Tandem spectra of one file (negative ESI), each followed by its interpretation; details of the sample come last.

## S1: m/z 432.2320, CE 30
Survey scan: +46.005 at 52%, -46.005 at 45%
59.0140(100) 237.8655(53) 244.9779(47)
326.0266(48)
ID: Ion formula C21H35O9-; adduct and structure open. The selected precursor is its M+1 isotope peak. RT 10.2 min.

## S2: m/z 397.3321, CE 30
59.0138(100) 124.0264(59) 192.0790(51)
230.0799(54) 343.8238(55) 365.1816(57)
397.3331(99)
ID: Best ion formula, uncertain: C24H45O4-. The spectrum may be mixed. RT 11.9 min.

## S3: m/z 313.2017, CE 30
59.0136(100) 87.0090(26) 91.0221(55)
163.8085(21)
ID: Best ion formula, uncertain: C17H29O5-. (p = 0.55) The spectrum may be mixed. RT 11.0 min.
Fragment ions: 87.0090: C3H3O3- | 59.0136: C2H3O2-

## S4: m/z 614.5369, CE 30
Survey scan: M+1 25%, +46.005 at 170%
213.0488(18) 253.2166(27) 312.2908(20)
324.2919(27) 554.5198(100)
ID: Ion formula C36H72NO6-; adduct and structure open. RT 11.8 min.

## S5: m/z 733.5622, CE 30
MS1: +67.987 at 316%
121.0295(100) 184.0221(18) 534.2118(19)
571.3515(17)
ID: Best ion formula, uncertain: C44H77O8-. (p = 0.54). RT 11.9 min.
Fragment ions: 121.0295: C7H5O2-

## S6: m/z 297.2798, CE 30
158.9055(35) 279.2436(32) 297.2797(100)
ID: Best ion formula, uncertain: C19H37O2-. May be an in-source fragment. The spectrum may be mixed. RT 12.4 min.

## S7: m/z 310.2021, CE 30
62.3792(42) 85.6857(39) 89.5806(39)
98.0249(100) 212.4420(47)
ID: Best ion formula, uncertain: C17H28NO4-. A better scan would help confirm this. Some main peaks are unassigned, so the spectrum may be mixed. RT 11.8 min.

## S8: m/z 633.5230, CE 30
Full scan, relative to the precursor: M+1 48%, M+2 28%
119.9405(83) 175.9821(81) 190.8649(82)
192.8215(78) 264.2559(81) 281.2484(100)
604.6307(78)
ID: Likely inorganic or metal-containing ion. (p = 0.65). RT 11.8 min.

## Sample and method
Acquired on: Thermo Orbitrap ID-X Tribrid
Preparation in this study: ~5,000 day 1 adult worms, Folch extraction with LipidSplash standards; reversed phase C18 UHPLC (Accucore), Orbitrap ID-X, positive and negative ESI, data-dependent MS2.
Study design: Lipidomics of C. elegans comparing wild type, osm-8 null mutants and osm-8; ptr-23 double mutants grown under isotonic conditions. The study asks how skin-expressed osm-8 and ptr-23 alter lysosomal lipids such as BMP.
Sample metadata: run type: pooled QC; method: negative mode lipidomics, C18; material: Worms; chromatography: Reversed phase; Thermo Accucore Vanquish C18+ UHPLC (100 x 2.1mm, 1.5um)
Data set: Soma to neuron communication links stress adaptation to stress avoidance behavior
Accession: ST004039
